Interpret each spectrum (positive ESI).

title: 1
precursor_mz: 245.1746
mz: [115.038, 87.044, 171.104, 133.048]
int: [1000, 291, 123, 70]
annotation: ["C5H7O3+ (C8H18O lost)", "C4H7O2+ (C9H18O2 lost)", null, null]
-> Ion C13H25O4+, likely [M+H]+ of C13H24O4; structure open. Likely class: Fatty Acyls. Estimated probability 0.79. Elutes at 4.4 min.

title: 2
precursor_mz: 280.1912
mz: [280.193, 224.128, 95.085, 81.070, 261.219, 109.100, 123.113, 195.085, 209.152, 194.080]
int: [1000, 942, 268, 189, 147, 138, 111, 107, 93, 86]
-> Mass differences fit C4H8 to 224.128. Tentative formulas, best first: C16H26NO3+ (score 0.51, explains 37%). The first would be C16H25NO3 as [M+H]+. If C16H26NO3+: assigned ions: 224.128 C12H18NO3+, 194.080 C10H12NO3+, 109.100 C8H13+, 95.085 C7H11+, 81.070 C6H9+. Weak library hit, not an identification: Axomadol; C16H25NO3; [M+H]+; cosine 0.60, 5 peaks. Elutes at 4.4 min.

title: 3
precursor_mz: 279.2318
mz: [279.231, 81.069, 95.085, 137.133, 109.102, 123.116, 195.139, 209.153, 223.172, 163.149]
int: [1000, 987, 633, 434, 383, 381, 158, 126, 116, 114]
annotation: ["C18H31O2+ (precursor)", "C6H9+ (C12H22O2 lost)", "C7H11+ (C11H20O2 lost)", "C10H17+ (C8H14O2 lost)", "C8H13+ (C10H18O2 lost)", "C9H15+ (C9H16O2 lost)", "C12H19O2+ (C6H12 lost)", "C13H21O2+ (C5H10 lost)", null, "C12H19+ (C6H12O2 lost)"]
-> Likely the lipid FA 18:3 (C18H30O2, [M+H]+). Estimated probability 0.81. Elutes at 4.4 min.

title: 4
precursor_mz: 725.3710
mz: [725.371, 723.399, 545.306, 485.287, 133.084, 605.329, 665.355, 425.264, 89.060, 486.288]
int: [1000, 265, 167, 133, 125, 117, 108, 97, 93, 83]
annotation: ["C35H58NaO14+ (precursor)", null, "C29H46NaO8+ (C6H12O6 lost)", "C27H42NaO6+", null, null, "C35H53O12+ (H5NaO2 lost)", "C25H38NaO4+", "C4H9O2+", null]
-> Best ion formula, uncertain: C35H58NaO14+. Estimated probability 0.56. Elutes at 4.4 min.

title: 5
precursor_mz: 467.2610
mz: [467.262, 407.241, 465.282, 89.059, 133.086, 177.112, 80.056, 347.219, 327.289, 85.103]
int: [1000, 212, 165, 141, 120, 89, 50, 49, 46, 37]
annotation: ["C23H40NaO8+ (precursor)", "C21H36NaO6+ (C2H4O2 lost)", null, "C4H9O2+", "C6H13O3+", "C8H17O4+", null, "C19H32NaO4+ (C4H8O4 lost)", "C20H39O3+ (C3HNaO5 lost)", null]
-> Ion C23H40NaO8+, likely [M+Na]+ of C23H40O8; structure open. This scan alone may not settle the call. Estimated probability 0.80. Elutes at 4.5 min.

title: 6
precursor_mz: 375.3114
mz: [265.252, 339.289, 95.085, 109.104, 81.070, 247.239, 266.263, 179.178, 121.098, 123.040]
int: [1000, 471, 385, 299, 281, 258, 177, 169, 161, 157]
annotation: ["C18H33O+ (C3H10O4 lost)", "C21H39O3+ (2 H2O lost)", "C7H11+", null, "C6H9+", null, null, null, null, null]
-> Likely the lipid MG 18:0;O (C21H42O5, [M+H]+). Estimated probability 0.74. Elutes at 4.5 min.

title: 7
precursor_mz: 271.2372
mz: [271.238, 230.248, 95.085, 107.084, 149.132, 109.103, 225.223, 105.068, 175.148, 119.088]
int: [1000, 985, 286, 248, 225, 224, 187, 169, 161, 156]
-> Fragments with one fitting formula: 149.132 C11H17+, 95.085 C7H11+. No confident formula. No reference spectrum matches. Elutes at 4.5 min.

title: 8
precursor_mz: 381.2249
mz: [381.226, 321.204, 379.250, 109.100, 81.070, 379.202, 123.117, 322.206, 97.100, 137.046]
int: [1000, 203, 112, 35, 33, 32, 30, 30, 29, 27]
annotation: ["C19H34NaO6+ (precursor)", "C17H30NaO4+ (C2H4O2 lost)", null, "C8H13+", "C6H9+", null, "C9H15+", null, "C7H13+", null]
-> Best ion formula, uncertain: C19H34NaO6+. Estimated probability 0.77. Elutes at 4.5 min.

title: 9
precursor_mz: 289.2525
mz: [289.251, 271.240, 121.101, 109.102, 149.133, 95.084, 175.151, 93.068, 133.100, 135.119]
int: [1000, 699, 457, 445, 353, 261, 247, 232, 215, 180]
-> Composition C20H33O+; not identified further. This scan alone may not settle the call. Elutes at 4.5 min.

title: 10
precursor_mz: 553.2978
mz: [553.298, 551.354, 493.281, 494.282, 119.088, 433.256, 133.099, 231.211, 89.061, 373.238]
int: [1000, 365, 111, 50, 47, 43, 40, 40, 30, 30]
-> No confident formula. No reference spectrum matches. Elutes at 4.6 min.

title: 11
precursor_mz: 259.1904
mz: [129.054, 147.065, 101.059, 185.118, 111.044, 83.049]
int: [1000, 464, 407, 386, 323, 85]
annotation: ["C6H9O3+ (C8H18O lost)", "C6H11O4+ (C8H16 lost)", "C5H9O2+ (C9H18O2 lost)", "C10H17O3+ (C4H10O lost)", "C6H7O2+ (C8H20O2 lost)", "C5H7O+ (C9H20O3 lost)"]
-> Ion C14H27O4+, likely [M+H]+ of C14H26O4; structure open. Likely class: Fatty Acyls. Estimated probability 0.95. Elutes at 4.6 min.
Ranked candidates for C14H26O4 [M+H]+: 0.30 Diisobutyl adipate, CC(C)COC(=O)CCCCC(=O)OCC(C)C; 0.21 dibutyladipate, CCCCOC(=O)CCCCC(=O)OCCCC; 0.49 not listed

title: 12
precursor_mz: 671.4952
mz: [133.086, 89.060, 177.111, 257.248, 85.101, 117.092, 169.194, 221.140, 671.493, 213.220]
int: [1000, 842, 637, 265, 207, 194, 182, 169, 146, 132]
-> Fragments with one fitting formula: 169.194 C12H25+, 133.086 C6H13O3+, 89.060 C4H9O2+, 85.101 C6H13+. Commonly read as 133.086 (polyethylene glycol unit), 89.060 (polyethylene glycol unit), though other structures fit. No confident formula. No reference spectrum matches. Elutes at 4.6 min.

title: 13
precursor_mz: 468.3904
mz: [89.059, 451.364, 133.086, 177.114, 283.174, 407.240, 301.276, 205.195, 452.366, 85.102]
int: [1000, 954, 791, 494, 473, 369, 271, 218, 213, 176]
annotation: [null, "C24H51O7+ (NH3 lost)", null, null, "C12H27O7+ (C12H27N lost)", null, null, "C15H25+", null, "C6H13+"]
-> Best ion formula, uncertain: C24H54NO7+. Estimated probability 0.78. Elutes at 4.8 min.

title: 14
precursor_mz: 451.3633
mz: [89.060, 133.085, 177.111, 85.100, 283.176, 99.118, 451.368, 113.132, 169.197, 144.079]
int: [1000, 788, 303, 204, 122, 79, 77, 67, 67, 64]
annotation: [null, null, null, "C6H13+", "C12H27O7+ (C12H24 lost)", "C7H15+", null, "C8H17+", null, null]
-> Best ion formula, uncertain: C24H51O7+. Another ion of the same compound would help confirm this. Estimated probability 0.60. Elutes at 4.8 min.

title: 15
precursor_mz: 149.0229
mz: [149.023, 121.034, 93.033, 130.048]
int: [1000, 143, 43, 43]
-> Best ion formula, uncertain: C8H5O3+. Elutes at 4.8 min.

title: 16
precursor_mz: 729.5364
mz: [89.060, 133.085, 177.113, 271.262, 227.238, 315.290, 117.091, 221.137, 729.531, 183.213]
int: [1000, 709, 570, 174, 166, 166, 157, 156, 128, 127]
annotation: ["C4H9O2+", "C6H13O3+", "C8H17O4+", null, null, "C19H39O3+", "C6H13O2+", "C10H21O5+", "C37H77O13+ (precursor)", null]
-> [M+H]+ of C37H76O13; a weak lead is CCCCCCCCCCCCCOCCOCCOCCOCCOCCOCCOCCOCCOCCOCCOCCOCCO or something close to it. Likely class: Organooxygen compounds. Estimated probability 0.50. Elutes at 4.9 min.
Ranked candidates for C37H76O13 [M+H]+: 0.36 CCCCCCCCCCCCCOCCOCCOCCOCCOCCOCCOCCOCCOCCOCCOCCOCCO; 0.06 CC(C)CCCCCCCCCCOCCOCCOCCOCCOCCOCCOCCOCCOCCOCCOCCOCCO; 0.05 CCCCCCC(CCCCC)COCCOCCOCCOCCOCCOCCOCCOCCOCCOCCOCCOCCO; 0.04 CCCCCCCC(CCCCC)OCCOCCOCCOCCOCCOCCOCCOCCOCCOCCOCCOCCO; 0.49 not listed

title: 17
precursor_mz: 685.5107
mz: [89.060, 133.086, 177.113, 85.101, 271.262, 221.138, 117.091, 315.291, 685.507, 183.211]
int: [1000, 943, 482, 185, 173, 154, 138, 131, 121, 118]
annotation: ["C4H9O2+", "C6H13O3+", "C8H17O4+", "C6H13+", "C17H35O2+", "C10H21O5+", "C6H13O2+", null, "C35H73O12+ (precursor)", "C13H27+"]
-> [M+H]+ of C35H72O12; a weak lead is CCCCCCCCCCCCCOCCOCCOCCOCCOCCOCCOCCOCCOCCOCCOCCO or something close to it. Likely class: Organooxygen compounds. Estimated probability 0.51. Elutes at 4.9 min.
Ranked candidates for C35H72O12 [M+H]+: 0.37 CCCCCCCCCCCCCOCCOCCOCCOCCOCCOCCOCCOCCOCCOCCOCCO; 0.04 CC(C)CCCCCCCCCCOCCOCCOCCOCCOCCOCCOCCOCCOCCOCCOCCO; 0.59 not listed

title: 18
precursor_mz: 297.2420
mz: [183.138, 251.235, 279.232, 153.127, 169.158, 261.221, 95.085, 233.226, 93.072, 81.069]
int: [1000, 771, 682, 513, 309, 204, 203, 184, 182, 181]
annotation: ["C11H19O2+ (C7H14O lost)", null, "C18H31O2+ (H2O lost)", "C10H17O+ (C8H16O2 lost)", "C11H21O+ (C7H12O2 lost)", "C18H29O+ (2 H2O lost)", "C7H11+", "C17H29+ (CH2O2 + H2O lost)", null, "C6H9+"]
-> Ion C18H33O3+, likely [M+H]+ of C18H32O3; structure open. Estimated probability 0.85. Elutes at 4.9 min.

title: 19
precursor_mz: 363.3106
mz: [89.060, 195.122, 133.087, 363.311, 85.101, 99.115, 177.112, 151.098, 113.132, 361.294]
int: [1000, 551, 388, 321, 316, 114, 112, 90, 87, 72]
annotation: [null, "C8H19O5+ (C12H24 lost)", null, "C20H43O5+ (precursor)", "C6H13+", null, null, null, "C8H17+", null]
-> [M+H]+ of C20H42O5; a weak lead is 3,6,9,12-Tetraoxatetracosan-1-ol, CCCCCCCCCCCCOCCOCCOCCOCCO or something close to it. Estimated probability 0.56. Elutes at 4.9 min.
Ranked candidates for C20H42O5 [M+H]+: 0.40 3,6,9,12-Tetraoxatetracosan-1-ol, CCCCCCCCCCCCOCCOCCOCCOCCO; 0.60 not listed

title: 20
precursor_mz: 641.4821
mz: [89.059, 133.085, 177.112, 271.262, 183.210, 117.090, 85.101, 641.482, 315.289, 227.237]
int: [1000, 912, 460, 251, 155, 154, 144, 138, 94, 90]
annotation: ["C4H9O2+", "C6H13O3+", "C8H17O4+", "C17H35O2+", "C13H27+", null, "C6H13+", "C33H69O11+ (precursor)", "C19H39O3+", "C15H31O+"]
-> [M+H]+ of C33H68O11; a weak lead is C13-Alcohol-10-ethoxylate, CCCCCCCCCCCCCOCCOCCOCCOCCOCCOCCOCCOCCOCCOCCO or something close to it. Estimated probability 0.51. Elutes at 5.0 min.
Ranked candidates for C33H68O11 [M+H]+: 0.34 C13-Alcohol-10-ethoxylate, CCCCCCCCCCCCCOCCOCCOCCOCCOCCOCCOCCOCCOCCOCCO; 0.03 CC(C)CCCCCCCCCCOCCOCCOCCOCCOCCOCCOCCOCCOCCOCCO; 0.63 not listed

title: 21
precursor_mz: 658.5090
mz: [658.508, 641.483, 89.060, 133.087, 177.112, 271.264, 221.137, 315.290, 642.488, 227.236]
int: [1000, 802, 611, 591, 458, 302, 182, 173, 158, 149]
annotation: ["C33H72NO11+ (precursor)", "C33H69O11+ (NH3 lost)", "C4H9O2+", "C6H13O3+", "C8H17O4+", "C17H35O2+", null, "C19H39O3+", null, "C15H31O+"]
-> [M+NH4]+ of C33H68O11; a weak lead is C13-Alcohol-10-ethoxylate, CCCCCCCCCCCCCOCCOCCOCCOCCOCCOCCOCCOCCOCCOCCO or something close to it. Estimated probability 0.52. Elutes at 5.0 min.
Ranked candidates for C33H68O11 [M+NH4]+: 0.40 C13-Alcohol-10-ethoxylate, CCCCCCCCCCCCCOCCOCCOCCOCCOCCOCCOCCOCCOCCOCCO; 0.07 CC(C)CCCCCCCCCCOCCOCCOCCOCCOCCOCCOCCOCCOCCOCCO; 0.53 not listed

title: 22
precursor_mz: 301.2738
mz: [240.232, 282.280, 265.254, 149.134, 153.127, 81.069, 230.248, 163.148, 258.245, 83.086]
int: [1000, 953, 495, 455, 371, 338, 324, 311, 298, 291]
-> Composition C18H37O3+; not identified further. Some main peaks are unassigned, so the spectrum may be mixed. Elutes at 5.0 min.

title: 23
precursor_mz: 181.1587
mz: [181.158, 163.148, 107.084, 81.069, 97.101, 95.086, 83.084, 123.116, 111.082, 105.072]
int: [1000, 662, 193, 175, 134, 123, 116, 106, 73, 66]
annotation: ["C12H21O+ (precursor)", "C12H19+ (H2O lost)", null, "C6H9+ (C6H12O lost)", "C7H13+ (C5H8O lost)", "C7H11+ (C5H10O lost)", null, "C9H15+ (C3H6O lost)", null, null]
-> Best ion formula, uncertain: C12H21O+. This spectrum alone may not be enough to confirm it. Estimated probability 0.83. Elutes at 5.1 min.

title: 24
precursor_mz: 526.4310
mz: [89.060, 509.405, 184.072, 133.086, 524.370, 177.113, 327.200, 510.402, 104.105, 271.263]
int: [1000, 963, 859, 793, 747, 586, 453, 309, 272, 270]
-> Mass differences fit NH3 to 509.405. Fragments with one fitting formula: 133.086 C6H13O3+, 89.060 C4H9O2+. Commonly read as 133.086 (polyethylene glycol unit), 89.060 (polyethylene glycol unit), though other structures fit. No confident formula. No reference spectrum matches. Elutes at 5.1 min.

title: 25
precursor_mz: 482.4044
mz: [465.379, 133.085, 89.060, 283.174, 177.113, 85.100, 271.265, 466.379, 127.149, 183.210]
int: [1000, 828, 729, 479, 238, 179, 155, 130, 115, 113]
annotation: ["C25H53O7+ (NH3 lost)", null, null, "C12H27O7+ (C13H29N lost)", null, "C6H13+", null, null, "C9H19+", "C13H27+"]
-> Ion C25H56NO7+, likely [M+NH4]+ of C25H52O7; structure open. Estimated probability 0.88. Elutes at 5.2 min.
Ranked candidates for C25H52O7 [M+NH4]+: 0.33 CCCCCCCCCCCCCOCCOCCOCCOCCOCCOCCO; 0.15 CC(C)CCCCCCCCCCOCCOCCOCCOCCOCCOCCO; 0.52 not listed

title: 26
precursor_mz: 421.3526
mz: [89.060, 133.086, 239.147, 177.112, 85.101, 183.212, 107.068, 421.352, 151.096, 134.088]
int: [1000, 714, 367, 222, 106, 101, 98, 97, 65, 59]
annotation: [null, null, "C10H23O6+ (C13H26 lost)", null, "C6H13+", null, null, "C23H49O6+ (precursor)", "C6H15O4+", null]
-> [M+H]+ of C23H48O6; a weak lead is 2-[2-[2-[2-(2-tridecoxyethoxy)ethoxy]ethoxy]ethoxy]ethanol, CCCCCCCCCCCCCOCCOCCOCCOCCOCCO or something close to it. Estimated probability 0.51. Elutes at 5.2 min.
Ranked candidates for C23H48O6 [M+H]+: 0.43 2-[2-[2-[2-(2-tridecoxyethoxy)ethoxy]ethoxy]ethoxy]ethanol, CCCCCCCCCCCCCOCCOCCOCCOCCOCCO; 0.04 CC(C)CC(C)CC(C)CC(C)COCCOCCOCCOCCOCCO; 0.03 CC(C)CC(C)CCCC(C)CCOCCOCCOCCOCCOCCO; 0.50 not listed

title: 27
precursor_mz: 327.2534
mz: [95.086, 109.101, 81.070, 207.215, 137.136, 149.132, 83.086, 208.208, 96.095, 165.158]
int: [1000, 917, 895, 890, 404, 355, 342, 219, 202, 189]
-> Composition C19H35O4+; not identified further. Elutes at 5.3 min.

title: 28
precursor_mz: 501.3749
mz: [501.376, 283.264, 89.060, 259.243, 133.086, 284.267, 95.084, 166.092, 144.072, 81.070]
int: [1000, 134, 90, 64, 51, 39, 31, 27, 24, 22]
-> Fragments with one fitting formula: 133.086 C6H13O3+, 89.060 C4H9O2+, 81.070 C6H9+. Commonly read as 133.086 (polyethylene glycol unit), 89.060 (polyethylene glycol unit), though other structures fit. No confident formula. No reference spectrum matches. Elutes at 5.4 min.

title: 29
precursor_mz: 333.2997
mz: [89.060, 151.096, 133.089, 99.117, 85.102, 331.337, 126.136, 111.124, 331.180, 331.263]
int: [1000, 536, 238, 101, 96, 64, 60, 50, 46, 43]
annotation: [null, "C6H15O4+ (C13H26 lost)", null, "C7H15+", "C6H13+", null, null, null, null, null]
-> Ion C19H41O4+, likely [M+H]+ of C19H40O4; structure open. This scan alone may not settle the call. Estimated probability 0.77. Elutes at 5.4 min.
Ranked candidates for C19H40O4 [M+H]+: 0.35 2-[2-(2-tridecoxyethoxy)ethoxy]ethanol, CCCCCCCCCCCCCOCCOCCOCCO; 0.03 2-[2-(2-tridecan-6-yloxyethoxy)ethoxy]ethanol, CCCCCCCC(CCCCC)OCCOCCOCCO; 0.62 not listed

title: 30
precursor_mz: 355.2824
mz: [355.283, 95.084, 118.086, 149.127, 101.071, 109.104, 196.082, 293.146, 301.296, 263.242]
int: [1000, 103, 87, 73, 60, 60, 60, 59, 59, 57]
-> Best ion formula, uncertain: C21H39O4+. This scan alone may not settle the call. Elutes at 5.5 min.

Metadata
Species: Homo sapiens
Acquired on: maXis
Material: feces (swab extract)
Extract: 90% ethanol-water
Study: AMG Veg 500 09222016
Repository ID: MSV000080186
